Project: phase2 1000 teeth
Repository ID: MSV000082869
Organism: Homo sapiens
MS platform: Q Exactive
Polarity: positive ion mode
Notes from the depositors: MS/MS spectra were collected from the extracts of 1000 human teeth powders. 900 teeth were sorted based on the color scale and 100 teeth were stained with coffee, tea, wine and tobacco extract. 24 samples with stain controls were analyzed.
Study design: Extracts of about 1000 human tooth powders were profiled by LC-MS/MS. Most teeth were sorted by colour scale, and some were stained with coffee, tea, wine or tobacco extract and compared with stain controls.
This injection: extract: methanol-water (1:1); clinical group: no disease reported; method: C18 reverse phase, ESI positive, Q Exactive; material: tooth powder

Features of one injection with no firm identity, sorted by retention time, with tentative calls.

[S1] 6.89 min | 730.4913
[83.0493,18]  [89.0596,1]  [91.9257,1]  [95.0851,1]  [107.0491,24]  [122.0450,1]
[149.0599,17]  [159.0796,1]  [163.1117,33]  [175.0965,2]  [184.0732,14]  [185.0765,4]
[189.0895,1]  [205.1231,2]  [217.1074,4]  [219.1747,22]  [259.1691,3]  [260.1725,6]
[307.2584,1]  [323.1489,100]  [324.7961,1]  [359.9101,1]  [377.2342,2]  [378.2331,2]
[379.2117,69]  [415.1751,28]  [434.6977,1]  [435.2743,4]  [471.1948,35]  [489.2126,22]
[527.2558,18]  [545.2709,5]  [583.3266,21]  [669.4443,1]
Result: Ion C42H68NO9+, likely [M+NH4]+ of C42H64O9; structure open. Likely class: Benzene and substituted derivatives. (p = 0.90).
Peaks: 489.2126 = C26H33O9+; 415.1751 = C23H27O7+; 379.2117 = C21H31O6+; 323.1489 = C17H23O6+; 219.1747 = C15H23O+; 217.1074 = C10H17O5+; 184.0732 = C9H12O4+•; 163.1117 = C11H15O+; 149.0599 = C9H9O2+; 107.0491 = C7H7O+; 83.0493 = C5H7O+
Possible structures for C42H64O9 [M+NH4]+ (probability): CCC(=O)OCC(CO)(COC(=O)CCc1cc(C(C)(C)C)c(O)c(C(C)(C)C)c1)COC(=O)CCc1cc(C(C)(C)C)c(O)c(C(C)(C)C)c1 (in silico) (0.12); CC(C)(C)c1cc(CCC(=O)OCC(CO)(COCC2CO2)COC(=O)CCc2cc(C(C)(C)C)c(O)c(C(C)(C)C)c2)cc(C(C)(C)C)c1O (in silico) (0.08); none of these (0.80)

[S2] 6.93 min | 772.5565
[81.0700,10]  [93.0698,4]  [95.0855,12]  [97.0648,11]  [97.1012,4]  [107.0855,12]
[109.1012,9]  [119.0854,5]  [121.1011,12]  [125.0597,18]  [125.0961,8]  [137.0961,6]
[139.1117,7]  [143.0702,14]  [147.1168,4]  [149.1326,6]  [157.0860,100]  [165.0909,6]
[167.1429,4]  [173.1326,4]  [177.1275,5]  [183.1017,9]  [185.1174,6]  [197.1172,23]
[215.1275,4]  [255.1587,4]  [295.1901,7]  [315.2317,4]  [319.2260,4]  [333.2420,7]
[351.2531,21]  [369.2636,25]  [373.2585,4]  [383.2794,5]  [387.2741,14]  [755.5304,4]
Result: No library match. No formula scored well. Fragments with one fitting formula: 149.1326 C11H17+, 121.1011 C9H13+, 109.1012 C8H13+, 107.0855 C8H11+, 95.0855 C7H11+, 81.0700 C6H9+.

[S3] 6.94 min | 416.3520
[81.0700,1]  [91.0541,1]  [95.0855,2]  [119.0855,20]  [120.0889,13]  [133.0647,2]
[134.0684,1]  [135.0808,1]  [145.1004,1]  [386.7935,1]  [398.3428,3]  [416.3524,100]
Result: Tentatively Hupehenine, CC1CCC2C(C)C3CCC4C(CC5C4CC(O)C4CC(O)CCC45C)C3CN2C1 (C27H45NO2, [M+H]+). Likely class: Steroids and steroid derivatives. (p = 0.54).
Peaks: 416.3524 = precursor; 398.3428 = C27H44NO+ (H2O lost); 133.0647 = C9H9O+; 119.0855 = C9H11+; 95.0855 = C7H11+; 81.0700 = C6H9+
Possible structures for C27H45NO2 [M+H]+ (probability): Hupehenine, CC1CCC2C(C)C3CCC4C(CC5C4CC(O)C4CC(O)CCC45C)C3CN2C1 (0.54); CC1CCC2C(C)C3CCC4C(CC5C4CCC4(O)CC(O)CCC54C)C3CN2C1 (0.08); CC1CC(C)C2CC3CCC4C(CC5C4CC(O)C4CC(O)CCC45C)C3CN2C1 (0.04); CC1CCC(C(C)C2C(O)CC3C4CCC5CC(O)CCC5(C)C4CCC32C)=NC1 (0.04); none of these (0.30)

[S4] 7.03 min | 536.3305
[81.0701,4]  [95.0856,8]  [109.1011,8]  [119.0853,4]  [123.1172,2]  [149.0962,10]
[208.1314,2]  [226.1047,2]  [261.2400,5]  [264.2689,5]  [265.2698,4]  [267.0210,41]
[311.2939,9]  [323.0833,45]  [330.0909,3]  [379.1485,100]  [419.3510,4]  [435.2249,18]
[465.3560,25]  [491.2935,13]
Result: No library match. No formula scored well. Fragments with one fitting formula: 109.1011 C8H13+, 95.0856 C7H11+.

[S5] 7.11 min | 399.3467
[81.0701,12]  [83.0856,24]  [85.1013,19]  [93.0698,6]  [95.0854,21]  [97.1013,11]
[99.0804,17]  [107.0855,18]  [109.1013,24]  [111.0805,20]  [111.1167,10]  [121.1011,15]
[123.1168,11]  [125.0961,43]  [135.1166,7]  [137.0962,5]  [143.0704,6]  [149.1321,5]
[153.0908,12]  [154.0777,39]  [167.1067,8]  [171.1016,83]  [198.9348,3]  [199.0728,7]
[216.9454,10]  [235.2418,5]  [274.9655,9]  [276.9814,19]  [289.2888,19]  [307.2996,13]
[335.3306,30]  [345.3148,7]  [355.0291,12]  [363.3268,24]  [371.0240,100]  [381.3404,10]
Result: Ion C24H47O4+, likely [M+H]+ of C24H46O4; structure open. (p = 0.92).
Peaks: 363.3268 = C24H43O2+ (2 H2O lost); 345.3148 = C24H41O+ (3 H2O lost); 335.3306 = C23H43O+ (CH2O2 + H2O lost); 307.2996 = C21H39O+ (C3H8O3 lost); 289.2888 = C21H37+ (C3H10O4 lost); 235.2418 = C17H31+ (C7H16O4 lost); 171.1016 = C9H15O3+; 167.1067 = C10H15O2+; 153.0908 = C9H13O2+; 149.1321 = C11H17+; 143.0704 = C7H11O3+; 137.0962 = C9H13O+; 135.1166 = C10H15+; 125.0961 = C8H13O+; 123.1168 = C9H15+; 121.1011 = C9H13+; 111.1167 = C8H15+; 111.0805 = C7H11O+; 109.1013 = C8H13+; 107.0855 = C8H11+; 99.0804 = C6H11O+; 97.1013 = C7H13+; 95.0854 = C7H11+; 93.0698 = C7H9+; 85.1013 = C6H13+; 83.0856 = C6H11+; 81.0701 = C6H9+

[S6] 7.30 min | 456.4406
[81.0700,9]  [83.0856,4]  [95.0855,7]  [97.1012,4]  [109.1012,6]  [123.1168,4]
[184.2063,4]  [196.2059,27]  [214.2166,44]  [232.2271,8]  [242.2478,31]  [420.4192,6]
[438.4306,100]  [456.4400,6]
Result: Tentatively the lipid Cer 28:0;O2 (C28H57NO3, [M+H]+). (p = 0.61).
Peaks: 456.4400 = precursor; 438.4306 = C28H56NO2+ (H2O lost); 420.4192 = C28H54NO+ (2 H2O lost); 242.2478 = C15H32NO+; 232.2271 = C13H30NO2+; 214.2166 = C13H28NO+; 196.2059 = C13H26N+; 109.1012 = C8H13+; 97.1012 = C7H13+; 95.0855 = C7H11+; 83.0856 = C6H11+; 81.0700 = C6H9+

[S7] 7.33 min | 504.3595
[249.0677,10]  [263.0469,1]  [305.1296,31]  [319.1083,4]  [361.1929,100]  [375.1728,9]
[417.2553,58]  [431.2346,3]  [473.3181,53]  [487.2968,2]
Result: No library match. Tentative formulas, best first: C30H51NO3P+ (score 0.12, explains 78%). Losses from the precursor: CH5N to 473.3181.

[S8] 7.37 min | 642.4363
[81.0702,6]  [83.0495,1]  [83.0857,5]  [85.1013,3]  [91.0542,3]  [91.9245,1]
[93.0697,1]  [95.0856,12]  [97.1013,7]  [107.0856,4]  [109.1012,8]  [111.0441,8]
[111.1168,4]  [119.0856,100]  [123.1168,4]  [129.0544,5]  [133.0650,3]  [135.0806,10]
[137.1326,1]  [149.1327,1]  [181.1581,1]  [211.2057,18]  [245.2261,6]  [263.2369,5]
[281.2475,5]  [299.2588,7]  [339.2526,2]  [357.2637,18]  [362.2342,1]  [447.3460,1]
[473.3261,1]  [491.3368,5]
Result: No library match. Tentative formulas, best first: C38H60NO7+ (score 0.50, explains 100%). Fragments with one fitting formula: 119.0856 C9H11+, 109.1012 C8H13+, 97.1013 C7H13+, 95.0856 C7H11+, 83.0857 C6H11+, 81.0702 C6H9+.

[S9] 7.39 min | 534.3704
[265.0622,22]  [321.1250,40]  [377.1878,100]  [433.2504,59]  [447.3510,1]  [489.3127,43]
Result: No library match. Tentative formulas, best first: C31H53NO4P+ (score 0.26, explains 100%). Losses from the precursor: C2H7N to 489.3127.

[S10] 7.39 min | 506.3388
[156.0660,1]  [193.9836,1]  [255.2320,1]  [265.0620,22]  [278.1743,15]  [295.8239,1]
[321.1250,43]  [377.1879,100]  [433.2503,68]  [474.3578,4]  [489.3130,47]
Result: Tentatively bis(2,4-ditert-butylphenyl) methyl phosphate, COP(=O)(Oc1ccc(C(C)(C)C)cc1C(C)(C)C)Oc1ccc(C(C)(C)C)cc1C(C)(C)C (C29H45O4P, [M+NH4]+). (p = 0.64).
Peaks: 489.3130 = C29H46O4P+ (NH3 lost); 433.2503 = C25H38O4P+ (C4H11N lost); 377.1879 = C21H30O4P+ (C8H19N lost); 321.1250 = C17H22O4P+ (C12H27N lost); 265.0620 = C13H14O4P+
Possible structures for C29H45O4P [M+NH4]+ (probability): bis(2,4-ditert-butylphenyl) methyl phosphate, COP(=O)(Oc1ccc(C(C)(C)C)cc1C(C)(C)C)Oc1ccc(C(C)(C)C)cc1C(C)(C)C (0.64); none of these (0.36)

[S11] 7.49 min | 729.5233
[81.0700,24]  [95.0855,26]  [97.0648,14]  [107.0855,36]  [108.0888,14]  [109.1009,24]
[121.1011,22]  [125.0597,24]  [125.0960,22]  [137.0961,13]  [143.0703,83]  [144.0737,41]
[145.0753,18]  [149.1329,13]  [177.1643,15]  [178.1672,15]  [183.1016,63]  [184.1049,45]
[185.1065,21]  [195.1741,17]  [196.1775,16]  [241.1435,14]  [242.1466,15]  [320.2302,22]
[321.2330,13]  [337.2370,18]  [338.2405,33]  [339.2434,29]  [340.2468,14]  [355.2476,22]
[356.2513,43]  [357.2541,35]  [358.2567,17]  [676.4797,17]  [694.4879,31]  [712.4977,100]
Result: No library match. No formula scored well. Losses from the precursor: NH3 to 712.4977, H2O + NH3 to 694.4879. Fragments with one fitting formula: 149.1329 C11H17+, 121.1011 C9H13+, 109.1009 C8H13+, 107.0855 C8H11+, 95.0855 C7H11+, 81.0700 C6H9+.

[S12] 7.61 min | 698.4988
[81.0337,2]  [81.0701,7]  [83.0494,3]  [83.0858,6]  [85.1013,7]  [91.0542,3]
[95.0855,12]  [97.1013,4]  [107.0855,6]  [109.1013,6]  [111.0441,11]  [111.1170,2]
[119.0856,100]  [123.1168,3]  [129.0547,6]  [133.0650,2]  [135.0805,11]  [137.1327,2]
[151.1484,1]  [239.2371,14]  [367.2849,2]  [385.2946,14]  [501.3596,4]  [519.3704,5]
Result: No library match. Tentative formulas, best first: C42H68NO7+ (score 0.36, explains 100%). Fragments with one fitting formula: 119.0856 C9H11+, 109.1013 C8H13+, 107.0855 C8H11+, 95.0855 C7H11+, 85.1013 C6H13+, 83.0858 C6H11+, 81.0701 C6H9+.

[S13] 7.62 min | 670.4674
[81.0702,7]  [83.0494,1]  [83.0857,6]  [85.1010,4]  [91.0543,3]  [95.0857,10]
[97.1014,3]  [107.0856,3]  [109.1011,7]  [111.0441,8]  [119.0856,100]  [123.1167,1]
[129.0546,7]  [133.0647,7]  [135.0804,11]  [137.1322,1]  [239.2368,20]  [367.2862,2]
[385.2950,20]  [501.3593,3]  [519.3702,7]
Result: Ion C40H64NO7+, likely [M+NH4]+ of C40H60O7; structure open. (p = 0.79).
Peaks: 519.3702 = C31H51O6+ (C9H13NO lost); 385.2950 = C22H41O5+; 239.2368 = C16H31O+; 135.0804 = C9H11O+; 133.0647 = C9H9O+; 129.0546 = C6H9O3+; 119.0856 = C9H11+; 111.0441 = C6H7O2+; 109.1011 = C8H13+; 95.0857 = C7H11+; 85.1010 = C6H13+; 83.0857 = C6H11+; 81.0702 = C6H9+

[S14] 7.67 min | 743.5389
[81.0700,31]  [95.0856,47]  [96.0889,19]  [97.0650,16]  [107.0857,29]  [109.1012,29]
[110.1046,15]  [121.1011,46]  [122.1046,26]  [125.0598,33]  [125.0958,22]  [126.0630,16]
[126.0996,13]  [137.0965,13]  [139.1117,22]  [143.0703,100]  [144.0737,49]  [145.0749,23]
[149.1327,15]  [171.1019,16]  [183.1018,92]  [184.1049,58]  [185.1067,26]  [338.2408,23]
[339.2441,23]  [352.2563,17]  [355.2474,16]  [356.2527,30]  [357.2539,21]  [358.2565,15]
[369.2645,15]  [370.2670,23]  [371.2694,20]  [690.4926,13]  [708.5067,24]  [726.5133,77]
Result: Ion formula probably C40H75N2O10+. Another ion of the same compound would help confirm this. (p = 0.60).
Peaks: 726.5133 = C40H72NO10+ (NH3 lost); 708.5067 = C40H70NO9+ (H2O + NH3 lost); 690.4926 = C40H68NO8+ (2 H2O + NH3 lost); 371.2694 = C23H35N2O2+; 370.2670 = C28H34+•; 369.2645 = C21H37O5+; 357.2539 = C22H33N2O2+; 355.2474 = C20H35O5+; 339.2441 = C22H31N2O+; 183.1018 = C10H15O3+; 171.1019 = C9H15O3+; 149.1327 = C11H17+; 143.0703 = C7H11O3+; 139.1117 = C9H15O+; 137.0965 = C9H13O+; 125.0958 = C8H13O+; 125.0598 = C7H9O2+; 121.1011 = C9H13+; 109.1012 = C8H13+; 107.0857 = C8H11+; 97.0650 = C6H9O+; 95.0856 = C7H11+; 81.0700 = C6H9+

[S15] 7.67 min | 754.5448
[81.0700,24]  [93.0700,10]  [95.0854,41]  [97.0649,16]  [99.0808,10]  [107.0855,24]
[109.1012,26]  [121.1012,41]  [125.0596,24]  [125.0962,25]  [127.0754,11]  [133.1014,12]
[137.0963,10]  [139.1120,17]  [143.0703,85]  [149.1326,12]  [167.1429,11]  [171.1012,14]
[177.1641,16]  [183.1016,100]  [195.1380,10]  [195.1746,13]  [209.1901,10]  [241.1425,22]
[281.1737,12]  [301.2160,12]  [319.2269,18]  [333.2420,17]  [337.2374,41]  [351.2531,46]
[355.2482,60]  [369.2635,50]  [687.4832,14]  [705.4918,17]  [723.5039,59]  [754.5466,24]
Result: Ion formula probably C42H76NO10+. (p = 0.59).
Peaks: 754.5466 = precursor; 723.5039 = C41H71O10+ (CH5N lost); 705.4918 = C41H69O9+ (CH7NO lost); 687.4832 = C41H67O8+ (CH9NO2 lost); 369.2635 = C21H37O5+; 355.2482 = C20H35O5+; 351.2531 = C21H35O4+; 337.2374 = C20H33O4+; 333.2420 = C21H33O3+; 319.2269 = C20H31O3+; 301.2160 = C20H29O2+; 281.1737 = C16H25O4+; 241.1425 = C13H21O4+; 209.1901 = C14H25O+; 195.1746 = C13H23O+; 195.1380 = C12H19O2+; 183.1016 = C10H15O3+; 177.1641 = C13H21+; 171.1012 = C9H15O3+; 167.1429 = C11H19O+; 149.1326 = C11H17+; 143.0703 = C7H11O3+; 139.1120 = C9H15O+; 137.0963 = C9H13O+; 133.1014 = C10H13+; 127.0754 = C7H11O2+; 125.0962 = C8H13O+; 125.0596 = C7H9O2+; 121.1012 = C9H13+; 109.1012 = C8H13+; 107.0855 = C8H11+; 99.0808 = C6H11O+; 97.0649 = C6H9O+; 95.0854 = C7H11+; 93.0700 = C7H9+; 81.0700 = C6H9+

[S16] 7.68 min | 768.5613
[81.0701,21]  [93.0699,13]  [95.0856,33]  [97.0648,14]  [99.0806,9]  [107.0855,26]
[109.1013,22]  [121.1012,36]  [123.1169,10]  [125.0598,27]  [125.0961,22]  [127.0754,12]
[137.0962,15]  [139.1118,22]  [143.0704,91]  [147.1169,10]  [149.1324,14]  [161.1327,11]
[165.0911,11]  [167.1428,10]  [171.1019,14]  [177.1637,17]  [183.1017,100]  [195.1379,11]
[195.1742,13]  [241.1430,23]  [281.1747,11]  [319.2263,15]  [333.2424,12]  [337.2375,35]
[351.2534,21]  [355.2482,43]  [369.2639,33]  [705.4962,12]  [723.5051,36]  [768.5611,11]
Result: [M+NH4]+ of C43H74O10; a weak lead is CCC(C(=O)C(C)C(O)C(C)C1OC(C)(C(CC)C(=O)O)CCC1C)C1OC2(CCCC3(CCC(C)(C4CCC(O)(CC)C(C)O4)O3)O2)C(C)CC1C or something close to it. Likely class: Prenol lipids. (p = 0.50).
Peaks: 768.5611 = precursor; 723.5051 = C41H71O10+ (C2H7N lost); 705.4962 = C41H69O9+ (C2H9NO lost); 369.2639 = C21H37O5+; 355.2482 = C20H35O5+; 351.2534 = C21H35O4+; 337.2375 = C20H33O4+; 333.2424 = C21H33O3+; 319.2263 = C20H31O3+; 281.1747 = C16H25O4+; 241.1430 = C13H21O4+; 195.1742 = C13H23O+; 195.1379 = C12H19O2+; 183.1017 = C10H15O3+; 177.1637 = C13H21+; 171.1019 = C9H15O3+; 167.1428 = C11H19O+; 165.0911 = C10H13O2+; 161.1327 = C12H17+; 149.1324 = C11H17+; 147.1169 = C11H15+; 143.0704 = C7H11O3+; 139.1118 = C9H15O+; 137.0962 = C9H13O+; 127.0754 = C7H11O2+; 125.0961 = C8H13O+; 125.0598 = C7H9O2+; 123.1169 = C9H15+; 121.1012 = C9H13+; 109.1013 = C8H13+; 107.0855 = C8H11+; 99.0806 = C6H11O+; 97.0648 = C6H9O+; 95.0856 = C7H11+; 93.0699 = C7H9+; 81.0701 = C6H9+
